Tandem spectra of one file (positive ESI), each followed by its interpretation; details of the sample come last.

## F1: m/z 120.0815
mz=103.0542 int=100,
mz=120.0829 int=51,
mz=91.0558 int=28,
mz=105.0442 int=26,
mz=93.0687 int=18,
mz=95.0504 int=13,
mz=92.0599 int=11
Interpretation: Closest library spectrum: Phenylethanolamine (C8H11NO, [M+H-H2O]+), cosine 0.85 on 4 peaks; too weak to name it. Ranked ion formulas (unconfirmed): C8H10N+ (62% of fragment height). Assuming C8H10N+: main product ions: 103.0542 C8H7+, 93.0687 C7H9+, 91.0558 C7H7+. Neutral losses: NH3 to 103.0542. RT 0.6 min.

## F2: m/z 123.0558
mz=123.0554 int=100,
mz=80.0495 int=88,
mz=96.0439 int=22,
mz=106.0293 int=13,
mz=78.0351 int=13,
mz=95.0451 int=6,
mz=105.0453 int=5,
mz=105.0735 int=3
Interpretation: Likely Nicotinamide, NC(=O)c1cccnc1 (C6H6N2O, [M+H]+). Class: Pyridines and derivatives. RT 0.9 min.
Ranked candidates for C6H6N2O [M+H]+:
  Nicotinamide, NC(=O)c1cccnc1: 89%
  something else: 11%
Fragment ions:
  123.0554: precursor
  106.0293: C6H4NO+ (NH3 lost)
  105.0453: C6H5N2+ (H2O lost)
  96.0439: C5H6NO+ (HCN lost)
  80.0495: C5H6N+ (HNCO lost)
  78.0351: C5H4N+ (CH3NO lost)

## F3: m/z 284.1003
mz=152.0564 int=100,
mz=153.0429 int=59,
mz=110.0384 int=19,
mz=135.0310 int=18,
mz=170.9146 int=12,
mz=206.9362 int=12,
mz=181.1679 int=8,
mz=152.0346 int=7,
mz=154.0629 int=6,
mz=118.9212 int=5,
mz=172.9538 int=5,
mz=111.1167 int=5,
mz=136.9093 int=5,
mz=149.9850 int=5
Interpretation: Tentatively Guanosine, Nc1nc2c(ncn2C2OC(CO)C(O)C2O)c(=O)[nH]1 or a related isomer (C10H13N5O5, [M+H]+). A better scan would help confirm this. RT 0.6 min.
Ranked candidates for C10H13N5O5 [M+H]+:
  Guanosine, Nc1nc2c(ncn2C2OC(CO)C(O)C2O)c(=O)[nH]1: 24%
  7-beta-Ribofuranosylguanine, Nc1nc2ncn(C3OC(CO)C(O)C3O)c2c(=O)[nH]1: 10%
  Crotonoside, Nc1nc(O)nc2c1ncn2C1OC(CO)C(O)C1O: 3%
  Nc1nc2c(ncn2COCCOC(=O)CO)c(=O)[nH]1 (in silico): 3%
  something else: 60%
Fragment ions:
  152.0346: C7H6NO3+ (C3H8N4O2 lost)
  135.0310: C5H3N4O+ (C5H11NO4 lost)

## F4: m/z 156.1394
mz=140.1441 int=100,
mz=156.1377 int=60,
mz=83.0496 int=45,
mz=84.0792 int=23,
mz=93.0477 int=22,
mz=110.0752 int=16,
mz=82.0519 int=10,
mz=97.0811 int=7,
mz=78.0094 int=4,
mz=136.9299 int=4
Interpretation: Composition C9H18NO+; not identified further. A better scan would help confirm this. RT 0.4 min.

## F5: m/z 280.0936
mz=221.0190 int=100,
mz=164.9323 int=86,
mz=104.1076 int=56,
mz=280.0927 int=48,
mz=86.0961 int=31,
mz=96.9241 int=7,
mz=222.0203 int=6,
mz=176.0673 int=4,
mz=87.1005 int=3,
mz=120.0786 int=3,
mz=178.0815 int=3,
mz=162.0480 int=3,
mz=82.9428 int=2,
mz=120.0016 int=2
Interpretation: Tentatively Glycero-3-phosphocholine, C[N+](C)(C)CCOP(=O)([O-])OCC(O)CO (C8H20NO6P, [M+Na]+). Class: Glycerophospholipids. RT 0.3 min.
Ranked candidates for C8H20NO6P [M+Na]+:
  Glycero-3-phosphocholine, C[N+](C)(C)CCOP(=O)([O-])OCC(O)CO: 67%
  beta-glycerylphosphocholine, C[N+](C)(C)CCOP(=O)([O-])OC(CO)CO: 6%
  something else: 27%
Fragment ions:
  280.0927: precursor
  221.0190: C5H11NaO6P+ (C3H9N lost)
  104.1076: C5H14NO+ (C3H6NaO5P lost)
  86.0961: C5H12N+ (C3H8NaO6P lost)

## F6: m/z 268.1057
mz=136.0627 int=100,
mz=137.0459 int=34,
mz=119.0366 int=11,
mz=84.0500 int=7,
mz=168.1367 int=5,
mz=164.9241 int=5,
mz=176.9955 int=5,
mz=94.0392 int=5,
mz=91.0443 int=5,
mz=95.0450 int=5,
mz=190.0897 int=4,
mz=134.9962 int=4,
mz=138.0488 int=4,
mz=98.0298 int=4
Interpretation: Likely Adenosine, Nc1ncnc2c1ncn2C1OC(CO)C(O)C1O (C10H13N5O4, [M+H]+). Class: Purine nucleosides. RT 0.5 min.
Ranked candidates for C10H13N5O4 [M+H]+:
  Adenosine, Nc1ncnc2c1ncn2C1OC(CO)C(O)C1O: 80%
  something else: 20%
Fragment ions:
  137.0459: C5H5N4O+ (C5H9NO3 lost)
  136.0627: C5H6N5+ protonated adenine
  119.0366: C5H3N4+ (C5H11NO4 lost)
  94.0392: C4H4N3+ (C6H10N2O4 lost)

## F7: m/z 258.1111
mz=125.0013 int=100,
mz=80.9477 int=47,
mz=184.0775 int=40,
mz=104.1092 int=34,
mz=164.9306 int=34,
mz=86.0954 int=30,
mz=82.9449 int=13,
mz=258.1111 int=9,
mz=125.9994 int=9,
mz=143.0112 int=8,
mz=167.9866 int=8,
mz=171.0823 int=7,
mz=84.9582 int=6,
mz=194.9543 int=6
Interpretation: Ion formula probably C8H21NO6P+. Another ion of the same compound would help confirm this. Some main peaks are unassigned, so the spectrum may be mixed. RT 0.4 min.

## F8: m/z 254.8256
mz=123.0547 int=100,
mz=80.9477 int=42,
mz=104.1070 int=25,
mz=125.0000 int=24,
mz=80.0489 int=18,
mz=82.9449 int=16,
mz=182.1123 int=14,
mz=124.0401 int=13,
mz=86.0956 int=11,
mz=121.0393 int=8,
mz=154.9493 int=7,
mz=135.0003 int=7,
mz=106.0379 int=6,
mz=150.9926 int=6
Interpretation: Unknown. RT 0.4 min.

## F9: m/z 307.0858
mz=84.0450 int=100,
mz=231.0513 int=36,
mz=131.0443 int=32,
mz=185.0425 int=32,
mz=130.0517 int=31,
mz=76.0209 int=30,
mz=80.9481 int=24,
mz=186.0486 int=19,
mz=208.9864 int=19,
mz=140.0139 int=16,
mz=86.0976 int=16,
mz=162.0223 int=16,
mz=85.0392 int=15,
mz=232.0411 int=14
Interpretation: By mass alone: 86.0976 C5H12N+, 85.0392 C3H5N2O+, 84.0450 C4H6NO+. Commonly read as 86.0976 (leucine or isoleucine immonium), 84.0450 (glutamate or glutamine fragment), though other structures fit. RT 0.6 min.

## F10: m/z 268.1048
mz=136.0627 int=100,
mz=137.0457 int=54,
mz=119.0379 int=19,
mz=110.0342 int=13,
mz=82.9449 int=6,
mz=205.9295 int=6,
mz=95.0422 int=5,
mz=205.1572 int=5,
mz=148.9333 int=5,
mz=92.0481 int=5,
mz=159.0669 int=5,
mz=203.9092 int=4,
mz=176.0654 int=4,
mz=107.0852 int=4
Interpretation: Likely Adenosine, Nc1ncnc2c1ncn2C1OC(CO)C(O)C1O (C10H13N5O4, [M+H]+). RT 0.5 min.
Ranked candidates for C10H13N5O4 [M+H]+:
  Adenosine, Nc1ncnc2c1ncn2C1OC(CO)C(O)C1O: 80%
  something else: 20%
Fragment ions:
  137.0457: C5H5N4O+ (C5H9NO3 lost)
  136.0627: C5H6N5+ protonated adenine
  110.0342: C4H4N3O+ (C6H10N2O3 lost)
  92.0481: C6H6N+ (C4H8N4O4 lost)

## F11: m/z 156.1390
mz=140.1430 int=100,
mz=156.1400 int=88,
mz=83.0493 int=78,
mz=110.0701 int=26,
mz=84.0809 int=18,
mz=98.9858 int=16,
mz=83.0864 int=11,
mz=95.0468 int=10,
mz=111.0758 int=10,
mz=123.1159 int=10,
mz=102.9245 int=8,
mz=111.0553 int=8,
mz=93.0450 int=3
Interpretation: Ion formula probably C9H18NO+. RT 0.4 min.

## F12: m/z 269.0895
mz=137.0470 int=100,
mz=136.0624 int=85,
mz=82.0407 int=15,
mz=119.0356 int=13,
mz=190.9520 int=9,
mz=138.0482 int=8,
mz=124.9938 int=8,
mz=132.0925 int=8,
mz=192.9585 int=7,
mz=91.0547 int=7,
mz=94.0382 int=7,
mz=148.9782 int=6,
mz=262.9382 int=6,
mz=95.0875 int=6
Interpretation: Likely Inosine, O=c1nc[nH]c2c1ncn2C1OC(CO)C(O)C1O (C10H12N4O5, [M+H]+). Class: Purine nucleosides. RT 0.9 min.
Ranked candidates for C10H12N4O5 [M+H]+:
  Inosine, O=c1nc[nH]c2c1ncn2C1OC(CO)C(O)C1O: 85%
  something else: 15%
Fragment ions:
  137.0470: C5H5N4O+ (piece *n1cnc2c(=O)nc[nH]c21)
  136.0624: C4H10NO4+ (C6H3N3O lost)
  95.0875: C7H11+ (C3H2N4O5 lost)
  91.0547: C7H7+ (C3H6N4O5 lost)
  82.0407: C3H4N3+ (C7H9NO5 lost)

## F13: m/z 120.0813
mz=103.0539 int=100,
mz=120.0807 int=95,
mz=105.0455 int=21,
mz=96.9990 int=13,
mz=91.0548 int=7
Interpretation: Ion formula probably C8H10N+. RT 0.6 min.
Fragment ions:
  120.0807: precursor
  103.0539: C8H7+ (NH3 lost)
  91.0548: C7H7+ (CH3N lost)

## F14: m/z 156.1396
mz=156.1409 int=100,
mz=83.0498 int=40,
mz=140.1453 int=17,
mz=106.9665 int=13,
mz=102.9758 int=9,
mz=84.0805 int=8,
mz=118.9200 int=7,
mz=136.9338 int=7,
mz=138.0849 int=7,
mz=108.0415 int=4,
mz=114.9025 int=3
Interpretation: By mass alone: 140.1453 C9H18N+, 84.0805 C5H10N+. Commonly read as 84.0805 (lysine or pipecolate immonium), though other structures fit. RT 0.7 min.

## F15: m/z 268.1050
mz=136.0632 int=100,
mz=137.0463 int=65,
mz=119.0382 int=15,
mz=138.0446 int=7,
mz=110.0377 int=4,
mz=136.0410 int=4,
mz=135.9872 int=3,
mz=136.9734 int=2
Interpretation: Likely Adenosine, Nc1ncnc2c1ncn2C1OC(CO)C(O)C1O (C10H13N5O4, [M+H]+). Class: Purine nucleosides. RT 0.6 min.
Ranked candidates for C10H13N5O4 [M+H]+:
  Adenosine, Nc1ncnc2c1ncn2C1OC(CO)C(O)C1O: 82%
  something else: 18%
Fragment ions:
  137.0463: C5H5N4O+ (C5H9NO3 lost)
  136.0632: C5H6N5+ protonated adenine

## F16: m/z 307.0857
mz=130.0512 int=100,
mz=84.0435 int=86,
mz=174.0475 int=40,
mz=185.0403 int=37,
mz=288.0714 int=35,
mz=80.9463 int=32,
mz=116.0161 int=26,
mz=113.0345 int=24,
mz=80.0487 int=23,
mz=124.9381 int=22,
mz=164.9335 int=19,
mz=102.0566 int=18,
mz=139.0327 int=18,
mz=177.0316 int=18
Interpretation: Ranked ion formulas (unconfirmed): C13H15N4O3S+ (74% of fragment height). By mass alone: 102.0566 C4H8NO2+. RT 0.6 min.

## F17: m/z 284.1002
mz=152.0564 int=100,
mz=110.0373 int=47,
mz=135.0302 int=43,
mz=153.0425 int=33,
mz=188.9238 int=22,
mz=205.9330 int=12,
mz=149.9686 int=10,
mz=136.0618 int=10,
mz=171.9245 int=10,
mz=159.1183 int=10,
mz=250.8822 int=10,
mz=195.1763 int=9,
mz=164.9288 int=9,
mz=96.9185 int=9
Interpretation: Tentatively Guanosine, Nc1nc2c(ncn2C2OC(CO)C(O)C2O)c(=O)[nH]1 or a related isomer (C10H13N5O5, [M+H]+). Class: Purine nucleosides. RT 0.6 min.
Ranked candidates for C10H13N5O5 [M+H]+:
  Guanosine, Nc1nc2c(ncn2C2OC(CO)C(O)C2O)c(=O)[nH]1: 26%
  7-beta-Ribofuranosylguanine, Nc1nc2ncn(C3OC(CO)C(O)C3O)c2c(=O)[nH]1: 5%
  something else: 69%

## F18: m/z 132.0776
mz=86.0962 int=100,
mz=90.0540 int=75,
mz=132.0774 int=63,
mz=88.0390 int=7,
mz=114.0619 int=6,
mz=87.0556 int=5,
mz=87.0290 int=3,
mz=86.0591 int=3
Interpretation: Composition C4H10N3O2+; not identified further. RT 0.3 min.

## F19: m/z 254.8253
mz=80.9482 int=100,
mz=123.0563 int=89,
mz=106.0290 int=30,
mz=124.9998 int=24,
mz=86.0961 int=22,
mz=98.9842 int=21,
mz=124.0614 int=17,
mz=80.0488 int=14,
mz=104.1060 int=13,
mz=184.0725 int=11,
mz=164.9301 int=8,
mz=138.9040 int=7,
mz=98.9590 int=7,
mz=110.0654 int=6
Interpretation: Unknown. RT 0.4 min.

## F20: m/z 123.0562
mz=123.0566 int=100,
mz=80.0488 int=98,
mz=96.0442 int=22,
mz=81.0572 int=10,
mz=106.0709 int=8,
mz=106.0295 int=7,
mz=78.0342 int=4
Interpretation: Likely Nicotinamide, NC(=O)c1cccnc1 (C6H6N2O, [M+H]+). Class: Pyridines and derivatives. RT 0.2 min.
Ranked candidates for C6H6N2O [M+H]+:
  Nicotinamide, NC(=O)c1cccnc1: 89%
  something else: 11%
Fragment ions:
  123.0566: precursor
  106.0295: C6H4NO+ (NH3 lost)
  96.0442: C5H6NO+ (HCN lost)
  80.0488: C5H6N+ (HNCO lost)
  78.0342: C5H4N+ (CH3NO lost)

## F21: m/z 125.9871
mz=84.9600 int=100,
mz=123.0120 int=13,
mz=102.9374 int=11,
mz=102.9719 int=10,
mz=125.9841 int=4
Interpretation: Likely inorganic or metal-containing ion. A better scan would help confirm this. RT 1.0 min.

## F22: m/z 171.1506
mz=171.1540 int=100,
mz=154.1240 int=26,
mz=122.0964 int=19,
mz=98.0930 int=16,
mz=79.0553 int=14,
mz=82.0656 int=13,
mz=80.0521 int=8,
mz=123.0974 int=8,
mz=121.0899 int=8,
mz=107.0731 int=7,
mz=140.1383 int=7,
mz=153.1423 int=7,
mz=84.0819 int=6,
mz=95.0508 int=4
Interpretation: Neutral losses: NH3 to 154.1240. By mass alone: 84.0819 C5H10N+, 82.0656 C5H8N+. Commonly read as 84.0819 (lysine or pipecolate immonium), though other structures fit. RT 0.3 min.

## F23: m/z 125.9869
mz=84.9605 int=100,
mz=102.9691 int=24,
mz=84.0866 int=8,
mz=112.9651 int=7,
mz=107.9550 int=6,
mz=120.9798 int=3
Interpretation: Likely inorganic or metal-containing ion. RT 1.0 min.

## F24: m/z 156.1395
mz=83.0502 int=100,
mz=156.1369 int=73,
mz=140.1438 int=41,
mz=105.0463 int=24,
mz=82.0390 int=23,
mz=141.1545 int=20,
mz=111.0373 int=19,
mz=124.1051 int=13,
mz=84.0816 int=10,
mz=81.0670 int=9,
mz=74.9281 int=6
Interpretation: Ranked ion formulas (unconfirmed): C9H18NO+ (42% of fragment height). By mass alone: 140.1438 C9H18N+, 84.0816 C5H10N+. RT 0.5 min.

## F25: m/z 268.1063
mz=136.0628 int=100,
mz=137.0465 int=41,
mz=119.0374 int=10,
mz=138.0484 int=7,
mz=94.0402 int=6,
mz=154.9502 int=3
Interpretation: Likely Adenosine, Nc1ncnc2c1ncn2C1OC(CO)C(O)C1O (C10H13N5O4, [M+H]+). Class: Purine nucleosides. RT 0.7 min.
Ranked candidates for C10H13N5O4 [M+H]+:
  Adenosine, Nc1ncnc2c1ncn2C1OC(CO)C(O)C1O: 82%
  something else: 18%
Fragment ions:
  137.0465: C5H5N4O+ (C5H9NO3 lost)
  136.0628: C5H6N5+ protonated adenine
  94.0402: C4H4N3+ (C6H10N2O4 lost)

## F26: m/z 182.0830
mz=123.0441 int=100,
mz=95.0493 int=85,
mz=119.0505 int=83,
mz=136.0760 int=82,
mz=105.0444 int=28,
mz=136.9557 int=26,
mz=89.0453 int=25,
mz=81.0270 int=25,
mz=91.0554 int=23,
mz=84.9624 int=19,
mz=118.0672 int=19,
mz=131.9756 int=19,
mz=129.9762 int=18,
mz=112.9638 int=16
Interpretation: Likely formula C9H11NO3 ([M+H]+, ion C9H12NO3+). RT 0.7 min.
Ranked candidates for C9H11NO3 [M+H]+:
  Tyrosine, NC(Cc1ccc(O)cc1)C(=O)O: 22%
  o-Tyrosine, NC(Cc1ccccc1O)C(=O)O: 4%
  3-Hydroxyphenylalanine, NC(Cc1cccc(O)c1)C(=O)O: 3%
  something else: 71%
Fragment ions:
  136.0760: C8H10NO+ (CH2O2 lost)
  123.0441: C7H7O2+ (C2H5NO lost)
  119.0505: C8H7O+ (CH5NO2 lost)
  95.0493: C6H7O+ (C3H5NO2 lost)
  91.0554: C7H7+ (C2H5NO3 lost)

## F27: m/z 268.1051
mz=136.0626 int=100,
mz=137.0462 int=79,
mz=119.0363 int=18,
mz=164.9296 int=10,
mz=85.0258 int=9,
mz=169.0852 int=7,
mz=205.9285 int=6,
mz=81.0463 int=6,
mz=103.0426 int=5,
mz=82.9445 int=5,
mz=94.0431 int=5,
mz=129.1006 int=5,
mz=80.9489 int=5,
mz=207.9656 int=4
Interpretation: Likely Adenosine, Nc1ncnc2c1ncn2C1OC(CO)C(O)C1O (C10H13N5O4, [M+H]+). Class: Purine nucleosides. RT 0.5 min.
Ranked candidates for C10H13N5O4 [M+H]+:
  Adenosine, Nc1ncnc2c1ncn2C1OC(CO)C(O)C1O: 79%
  something else: 21%
Fragment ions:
  137.0462: C5H5N4O+ (C5H9NO3 lost)
  136.0626: C5H6N5+ protonated adenine
  119.0363: C5H3N4+ (C5H11NO4 lost)
  81.0463: C4H5N2+ (C6H9N3O4 lost)

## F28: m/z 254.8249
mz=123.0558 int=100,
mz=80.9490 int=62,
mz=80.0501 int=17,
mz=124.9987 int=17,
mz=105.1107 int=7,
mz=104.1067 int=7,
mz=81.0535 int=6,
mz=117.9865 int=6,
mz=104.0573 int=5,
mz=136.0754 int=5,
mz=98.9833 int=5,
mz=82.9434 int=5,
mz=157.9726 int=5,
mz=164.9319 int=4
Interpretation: Unknown. RT 0.4 min.

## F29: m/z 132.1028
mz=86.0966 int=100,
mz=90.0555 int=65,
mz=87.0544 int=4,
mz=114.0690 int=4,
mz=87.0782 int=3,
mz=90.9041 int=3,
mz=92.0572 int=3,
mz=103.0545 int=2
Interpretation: Tentatively Leucine, CC(C)CC(N)C(=O)O or a related isomer (C6H13NO2, [M+H]+). RT 0.4 min.
Ranked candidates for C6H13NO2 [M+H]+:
  Leucine, CC(C)CC(N)C(=O)O: 54%
  Isoleucine, CCC(C)C(N)C(=O)O: 6%
  something else: 40%
Fragment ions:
  90.0555: C3H8NO2+ (C3H6 lost)
  86.0966: C5H12N+ (CH2O2 lost)

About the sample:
Sample origin: Mus musculus
Mass spectrometer: maXis
Preparation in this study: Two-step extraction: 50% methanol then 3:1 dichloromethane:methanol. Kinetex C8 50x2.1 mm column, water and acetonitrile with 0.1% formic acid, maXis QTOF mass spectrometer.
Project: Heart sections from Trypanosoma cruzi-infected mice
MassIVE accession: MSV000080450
